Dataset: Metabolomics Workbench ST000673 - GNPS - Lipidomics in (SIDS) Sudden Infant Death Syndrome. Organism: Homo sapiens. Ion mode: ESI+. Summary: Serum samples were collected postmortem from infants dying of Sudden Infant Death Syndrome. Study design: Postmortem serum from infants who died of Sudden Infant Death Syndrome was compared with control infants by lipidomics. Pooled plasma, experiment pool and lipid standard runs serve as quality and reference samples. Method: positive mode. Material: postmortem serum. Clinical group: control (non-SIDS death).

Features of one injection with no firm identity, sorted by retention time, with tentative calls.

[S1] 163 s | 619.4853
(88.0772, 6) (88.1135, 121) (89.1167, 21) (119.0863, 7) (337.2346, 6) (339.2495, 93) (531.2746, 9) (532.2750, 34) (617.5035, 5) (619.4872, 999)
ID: Best ion formula, uncertain: C36H68NaO6+. A better scan would help confirm this.

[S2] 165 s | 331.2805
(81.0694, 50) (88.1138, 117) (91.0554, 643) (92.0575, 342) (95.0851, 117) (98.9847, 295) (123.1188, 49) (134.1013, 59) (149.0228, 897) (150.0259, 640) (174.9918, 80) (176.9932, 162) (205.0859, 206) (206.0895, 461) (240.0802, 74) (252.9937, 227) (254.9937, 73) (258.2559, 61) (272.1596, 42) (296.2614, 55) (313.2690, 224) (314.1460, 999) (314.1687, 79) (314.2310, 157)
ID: Likely formula C19H38O4 ([M+H]+, ion C19H39O4+).

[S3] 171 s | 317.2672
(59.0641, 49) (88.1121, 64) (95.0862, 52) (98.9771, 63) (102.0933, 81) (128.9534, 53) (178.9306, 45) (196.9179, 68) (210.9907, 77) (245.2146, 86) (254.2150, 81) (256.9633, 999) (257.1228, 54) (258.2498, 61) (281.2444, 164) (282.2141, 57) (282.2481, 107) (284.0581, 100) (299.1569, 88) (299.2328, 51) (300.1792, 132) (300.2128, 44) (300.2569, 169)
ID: Best ion formula, uncertain: C18H37O4+. A better scan would help confirm this.

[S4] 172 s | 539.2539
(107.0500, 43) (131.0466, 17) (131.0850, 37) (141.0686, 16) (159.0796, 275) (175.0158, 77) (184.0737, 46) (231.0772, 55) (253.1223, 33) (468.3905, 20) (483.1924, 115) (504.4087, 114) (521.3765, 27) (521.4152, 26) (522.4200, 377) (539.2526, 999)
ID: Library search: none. Formula: undetermined. Mass differences fit C4H8 to 483.1924. Low-mass fragments fit 107.0500 C7H7O+.

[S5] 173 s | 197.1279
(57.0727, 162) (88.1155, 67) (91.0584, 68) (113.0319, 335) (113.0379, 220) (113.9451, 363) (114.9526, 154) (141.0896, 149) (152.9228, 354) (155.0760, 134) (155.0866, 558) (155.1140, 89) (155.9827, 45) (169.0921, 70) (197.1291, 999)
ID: Best ion formula, uncertain: C10H17N2O2+. A better scan would help confirm this.

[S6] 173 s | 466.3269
(133.0862, 16) (155.0063, 36) (177.1225, 23) (239.1481, 43) (294.3146, 353)(C20H40N+) (312.3231, 167) (392.2834, 32) (403.3520, 31) (431.3628, 32) (448.2998, 26) (448.3218, 84)(C23H47NO5P+ loss of H2O) (449.3845, 43) (466.3269, 999)(C23H49NO6P+ precursor)
ID: Probably LPE O-18:1, C23H48NO6P, as [M+H]+. A better scan would help confirm this. (p = 0.79)

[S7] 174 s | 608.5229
(88.0742, 38) (88.1132, 232)(C5H14N+) (119.0890, 11) (309.2808, 116)(C20H37O2+) (504.2671, 22) (521.4081, 23) (545.4345, 44) (567.2725, 24) (573.4535, 24) (591.4186, 24) (591.4520, 55) (608.5201, 999)(C37H70NO5+ precursor)
ID: Best ion formula, uncertain: C37H70NO5+. (p = 0.69)

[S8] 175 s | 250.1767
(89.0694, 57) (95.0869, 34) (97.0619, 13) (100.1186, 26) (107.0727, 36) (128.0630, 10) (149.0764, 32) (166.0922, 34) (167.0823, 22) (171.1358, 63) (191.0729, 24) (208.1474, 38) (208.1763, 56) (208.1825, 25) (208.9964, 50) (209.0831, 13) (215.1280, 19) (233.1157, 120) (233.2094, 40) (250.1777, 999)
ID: Ion formula C13H25NNaO2+; adduct and structure open. This ion alone may not settle the call.

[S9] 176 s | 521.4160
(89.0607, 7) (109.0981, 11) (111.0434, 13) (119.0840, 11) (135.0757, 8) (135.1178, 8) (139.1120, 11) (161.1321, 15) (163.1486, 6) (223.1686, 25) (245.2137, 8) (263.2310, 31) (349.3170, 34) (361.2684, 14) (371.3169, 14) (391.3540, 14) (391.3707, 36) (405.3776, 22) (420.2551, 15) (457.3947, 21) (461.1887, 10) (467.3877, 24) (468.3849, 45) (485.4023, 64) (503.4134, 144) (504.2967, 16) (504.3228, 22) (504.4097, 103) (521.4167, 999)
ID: Best ion formula, uncertain: C32H57O5+. A better scan would help confirm this.

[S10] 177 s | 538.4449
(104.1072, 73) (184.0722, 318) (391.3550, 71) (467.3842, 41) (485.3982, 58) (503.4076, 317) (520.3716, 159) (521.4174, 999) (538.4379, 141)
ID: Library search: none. Formula: undetermined. Mass differences fit NH3 to 521.4174, H2O + NH3 to 503.4076. Low-mass fragments fit 104.1072 C5H14NO+.

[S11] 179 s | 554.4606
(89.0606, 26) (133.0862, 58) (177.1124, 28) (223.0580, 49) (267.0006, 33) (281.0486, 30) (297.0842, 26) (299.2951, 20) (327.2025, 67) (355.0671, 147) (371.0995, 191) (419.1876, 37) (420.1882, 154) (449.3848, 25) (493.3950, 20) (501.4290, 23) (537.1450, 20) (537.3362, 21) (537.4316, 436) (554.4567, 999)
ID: Reads as siloxane background ion. (p = 0.95)

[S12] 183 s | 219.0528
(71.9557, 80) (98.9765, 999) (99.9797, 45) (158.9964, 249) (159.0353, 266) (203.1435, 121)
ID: Reads as metal adduct ion. (p = 0.60)

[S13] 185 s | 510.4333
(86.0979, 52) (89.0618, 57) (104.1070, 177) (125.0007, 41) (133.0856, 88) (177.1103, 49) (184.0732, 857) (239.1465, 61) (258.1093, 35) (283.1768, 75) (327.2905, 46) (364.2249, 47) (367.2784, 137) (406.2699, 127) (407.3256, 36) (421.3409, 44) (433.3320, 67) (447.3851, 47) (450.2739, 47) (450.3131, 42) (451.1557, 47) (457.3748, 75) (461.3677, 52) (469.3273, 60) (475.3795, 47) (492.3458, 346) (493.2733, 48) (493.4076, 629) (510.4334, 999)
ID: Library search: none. Formula: undetermined. Mass differences fit NH3 to 493.4076. Low-mass fragments fit 104.1070 C5H14NO+. Possible markers: 104.1070 (choline).

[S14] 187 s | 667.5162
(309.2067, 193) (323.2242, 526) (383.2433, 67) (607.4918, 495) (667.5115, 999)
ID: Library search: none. Candidate ion formulas, none certain: C39H71O8+, score 0.58. Top candidate: [M+H]+ of C39H70O8. If C39H71O8+: peaks explained: 607.4918 C37H67O6+, 383.2433 C21H35O6+, 323.2242 C19H31O4+, 309.2067 C18H29O4+.

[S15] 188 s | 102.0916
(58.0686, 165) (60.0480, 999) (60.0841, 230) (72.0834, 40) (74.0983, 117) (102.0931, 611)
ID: Best ion formula, uncertain: C5H12NO+.

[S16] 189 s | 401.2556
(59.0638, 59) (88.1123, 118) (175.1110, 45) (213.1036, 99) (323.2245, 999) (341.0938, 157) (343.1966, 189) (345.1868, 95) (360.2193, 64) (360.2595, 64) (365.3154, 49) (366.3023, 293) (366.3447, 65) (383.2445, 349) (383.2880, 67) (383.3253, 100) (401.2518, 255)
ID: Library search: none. Formula: undetermined. Mass differences fit H2O to 383.2445. Low-mass fragments fit 88.1123 C5H14N+.
